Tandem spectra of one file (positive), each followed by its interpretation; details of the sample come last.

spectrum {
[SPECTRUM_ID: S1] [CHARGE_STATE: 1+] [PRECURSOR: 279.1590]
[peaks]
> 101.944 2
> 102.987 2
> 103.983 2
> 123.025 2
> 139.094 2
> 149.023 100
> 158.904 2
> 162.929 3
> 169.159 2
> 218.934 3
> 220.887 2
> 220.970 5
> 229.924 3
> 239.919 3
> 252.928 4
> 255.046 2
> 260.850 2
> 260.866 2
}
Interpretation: Ion C16H23O4+, likely [M+H]+ of C16H22O4; structure open. Class: Benzene and substituted derivatives. This scan alone may not settle the call. It comes off at 1.9 min.
Ranked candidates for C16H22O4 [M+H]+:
- 0.29 Dibutyl phthalate, CCCCOC(=O)c1ccccc1C(=O)OCCCC
- 0.09 Diisobutyl phthalate, CC(C)COC(=O)c1ccccc1C(=O)OCC(C)C
- 0.06 MEHP, CCCCC(CC)COC(=O)c1ccccc1C(=O)O
- 0.04 Octyl hydrogen phthalate, CCCCCCCCOC(=O)c1ccccc1C(=O)O
- 0.52 other
Annotated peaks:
- 149.023 C8H5O3+

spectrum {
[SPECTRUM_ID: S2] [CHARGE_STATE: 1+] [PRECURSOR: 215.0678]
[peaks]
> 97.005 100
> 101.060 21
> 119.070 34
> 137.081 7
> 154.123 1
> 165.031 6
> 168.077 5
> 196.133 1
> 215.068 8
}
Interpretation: Tentative composition C6H16O6P+. It comes off at 2.3 min.
Annotated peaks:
- 97.005 CH6O3P+
- 101.060 C5H9O2+
- 119.070 C5H11O3+ (loss of CH5O3P)
- 165.031 C5H10O4P+ (loss of CH6O2)
- 215.068 precursor

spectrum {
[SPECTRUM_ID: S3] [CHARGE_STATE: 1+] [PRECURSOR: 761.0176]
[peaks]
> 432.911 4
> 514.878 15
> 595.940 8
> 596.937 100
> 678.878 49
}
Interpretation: Likely salt cluster ion: C18H27O18Na10+. This scan alone may not settle the call. It comes off at 2.6 min.

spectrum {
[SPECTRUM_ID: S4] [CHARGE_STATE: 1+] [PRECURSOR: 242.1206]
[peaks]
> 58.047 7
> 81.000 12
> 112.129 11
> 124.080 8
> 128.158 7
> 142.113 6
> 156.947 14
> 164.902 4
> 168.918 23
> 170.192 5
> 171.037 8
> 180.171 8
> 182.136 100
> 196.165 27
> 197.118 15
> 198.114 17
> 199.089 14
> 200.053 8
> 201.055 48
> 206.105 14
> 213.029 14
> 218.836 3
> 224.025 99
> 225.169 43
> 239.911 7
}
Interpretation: Tentative composition C12H20NO2S+. This scan alone may not settle the call. Some main peaks are unassigned, so the spectrum may be mixed. It comes off at 2.0 min.

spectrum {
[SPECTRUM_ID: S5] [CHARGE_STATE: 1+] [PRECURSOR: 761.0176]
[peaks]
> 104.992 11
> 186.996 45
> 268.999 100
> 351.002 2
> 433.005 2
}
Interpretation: Likely salt cluster ion: C18H27O18Na10+. It comes off at 2.6 min.

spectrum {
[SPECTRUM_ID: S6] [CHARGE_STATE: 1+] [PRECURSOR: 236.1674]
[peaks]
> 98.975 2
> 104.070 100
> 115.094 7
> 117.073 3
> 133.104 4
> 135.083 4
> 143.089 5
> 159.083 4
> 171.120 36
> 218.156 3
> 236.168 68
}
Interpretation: Tentative formulas, best first: C11H26NO2S+ (score 0.87, explains 70%). If right, neutral C11H25NO2S, [M+H]+. If C11H26NO2S+: fragment formulas: 171.120 C10H19S+, 143.089 C8H15S+, 135.083 C6H15OS+, 133.104 C7H17S+, 104.070 C4H10NO2+. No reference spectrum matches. It comes off at 1.9 min.

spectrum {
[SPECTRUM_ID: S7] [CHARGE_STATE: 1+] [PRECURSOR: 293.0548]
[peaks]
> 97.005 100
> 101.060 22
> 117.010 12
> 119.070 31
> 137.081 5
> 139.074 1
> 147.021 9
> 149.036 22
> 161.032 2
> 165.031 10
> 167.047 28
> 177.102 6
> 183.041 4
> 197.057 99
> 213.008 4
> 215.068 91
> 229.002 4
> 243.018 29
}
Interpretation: Ion C7H19O8P2+, likely [M+H]+ of C7H18O8P2; structure open. This ion alone may not settle the call. It comes off at 2.4 min.
Annotated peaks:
- 97.005 CH6O3P+
- 101.060 C5H9O2+
- 119.070 C5H11O3+
- 137.081 C5H13O4+
- 147.021 C5H8O3P+
- 149.036 C5H10O3P+
- 165.031 C5H10O4P+
- 167.047 C5H12O4P+
- 197.057 C6H14O5P+ (loss of CH5O3P)
- 243.018 C6H13O6P2+ (loss of CH6O2)

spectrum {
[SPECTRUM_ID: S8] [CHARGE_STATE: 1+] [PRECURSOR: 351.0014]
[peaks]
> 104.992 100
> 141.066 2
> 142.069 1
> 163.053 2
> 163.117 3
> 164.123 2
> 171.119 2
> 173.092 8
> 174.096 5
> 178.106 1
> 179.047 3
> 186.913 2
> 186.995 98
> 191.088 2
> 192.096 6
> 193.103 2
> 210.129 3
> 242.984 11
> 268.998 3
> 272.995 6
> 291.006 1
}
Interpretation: Likely salt cluster ion: C8H12O8Na5+. It comes off at 2.6 min.

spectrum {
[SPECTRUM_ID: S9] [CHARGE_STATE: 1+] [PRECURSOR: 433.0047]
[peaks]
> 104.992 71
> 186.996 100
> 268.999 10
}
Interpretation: Likely salt cluster ion: C10H15O10Na6+. It comes off at 2.7 min.

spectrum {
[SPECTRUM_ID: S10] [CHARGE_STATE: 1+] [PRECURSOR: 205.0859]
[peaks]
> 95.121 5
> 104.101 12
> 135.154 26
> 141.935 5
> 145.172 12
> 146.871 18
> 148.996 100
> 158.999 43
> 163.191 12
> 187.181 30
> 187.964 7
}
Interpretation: Tentative composition C12H13O3+. This scan alone may not settle the call. Some main peaks are unassigned, so the spectrum may be mixed. It comes off at 1.8 min.

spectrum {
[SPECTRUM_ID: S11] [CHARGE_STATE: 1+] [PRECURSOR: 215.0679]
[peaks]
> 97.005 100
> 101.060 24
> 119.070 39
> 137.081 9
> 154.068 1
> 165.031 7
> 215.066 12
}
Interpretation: Tentative composition C6H16O6P+. Class: Organic phosphonic acids and derivatives. It comes off at 2.4 min.
Annotated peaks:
- 97.005 CH6O3P+
- 101.060 C5H9O2+
- 119.070 C5H11O3+ (loss of CH5O3P)
- 165.031 C5H10O4P+ (loss of CH6O2)
- 215.066 precursor

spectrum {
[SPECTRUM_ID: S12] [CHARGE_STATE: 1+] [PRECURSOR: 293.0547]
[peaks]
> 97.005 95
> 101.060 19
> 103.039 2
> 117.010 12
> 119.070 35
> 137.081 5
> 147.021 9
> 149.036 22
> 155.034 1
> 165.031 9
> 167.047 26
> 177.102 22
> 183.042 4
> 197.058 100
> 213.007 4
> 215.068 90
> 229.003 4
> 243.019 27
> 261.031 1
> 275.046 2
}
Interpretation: Tentative formulas, best first: C7H19O8P2+ (score 0.61, explains 91%). If right, neutral C7H18O8P2, [M+H]+. If C7H19O8P2+: assigned ions: 243.019 C6H13O6P2+, 229.003 C5H11O6P2+, 197.058 C6H14O5P+, 183.042 C5H12O5P+, 167.047 C5H12O4P+, 165.031 C5H10O4P+, 149.036 C5H10O3P+, 147.021 C5H8O3P+, 137.081 C5H13O4+, 119.070 C5H11O3+, 101.060 C5H9O2+, 97.005 CH6O3P+. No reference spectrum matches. It comes off at 2.3 min.

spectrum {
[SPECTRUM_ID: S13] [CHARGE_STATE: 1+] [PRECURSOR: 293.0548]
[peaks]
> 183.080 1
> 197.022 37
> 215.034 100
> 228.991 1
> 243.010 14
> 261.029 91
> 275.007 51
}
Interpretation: Tentative composition C7H19O8P2+. This ion alone may not settle the call. Some main peaks are unassigned, so the spectrum may be mixed. It comes off at 2.4 min.

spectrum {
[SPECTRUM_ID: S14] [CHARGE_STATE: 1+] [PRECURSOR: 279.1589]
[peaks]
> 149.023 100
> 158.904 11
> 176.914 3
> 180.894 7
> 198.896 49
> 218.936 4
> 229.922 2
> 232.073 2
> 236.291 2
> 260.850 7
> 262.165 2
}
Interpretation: Ion C16H23O4+, likely [M+H]+ of C16H22O4; structure open. Class: Benzene and substituted derivatives. It comes off at 2.1 min.
Ranked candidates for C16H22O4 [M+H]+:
- 0.11 Octyl hydrogen phthalate, CCCCCCCCOC(=O)c1ccccc1C(=O)O
- 0.89 other
Annotated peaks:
- 149.023 C8H5O3+

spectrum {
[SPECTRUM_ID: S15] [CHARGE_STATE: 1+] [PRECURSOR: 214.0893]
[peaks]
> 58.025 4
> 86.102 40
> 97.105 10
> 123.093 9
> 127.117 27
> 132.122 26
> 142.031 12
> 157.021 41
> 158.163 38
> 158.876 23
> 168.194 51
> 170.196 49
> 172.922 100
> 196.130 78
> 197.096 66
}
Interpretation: Tentative composition C10H16NO2S+. This scan alone may not settle the call. Some main peaks are unassigned, so the spectrum may be mixed. It comes off at 1.8 min.

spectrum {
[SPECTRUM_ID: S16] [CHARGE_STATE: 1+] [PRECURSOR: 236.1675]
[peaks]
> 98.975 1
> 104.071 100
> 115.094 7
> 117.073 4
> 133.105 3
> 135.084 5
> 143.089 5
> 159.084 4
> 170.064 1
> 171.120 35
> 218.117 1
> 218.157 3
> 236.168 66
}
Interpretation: Tentative formulas, best first: C11H26NO2S+ (score 0.89, explains 78%). If right, neutral C11H25NO2S, [M+H]+. If C11H26NO2S+: fragments: 171.120 C10H19S+, 143.089 C8H15S+, 135.084 C6H15OS+, 104.071 C4H10NO2+. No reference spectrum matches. It comes off at 2.1 min.

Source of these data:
Acquired on: LTQ Velos ETD
Sample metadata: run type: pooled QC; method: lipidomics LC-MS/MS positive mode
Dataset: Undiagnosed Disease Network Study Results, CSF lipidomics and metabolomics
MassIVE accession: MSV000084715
